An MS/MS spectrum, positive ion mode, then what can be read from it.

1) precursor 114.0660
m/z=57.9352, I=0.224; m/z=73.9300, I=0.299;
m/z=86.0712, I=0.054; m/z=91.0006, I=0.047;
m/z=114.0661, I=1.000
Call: Ion formula probably C4H8N3O+. Retention time: 626 s.

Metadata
Sample origin: Mus musculus
Mass spectrometer: Q Exactive
Preparation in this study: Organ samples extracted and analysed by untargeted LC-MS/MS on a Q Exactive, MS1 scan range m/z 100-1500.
Sample: sex: female; material: brain
Data set: ABX 3D Mouse Plates 22-28
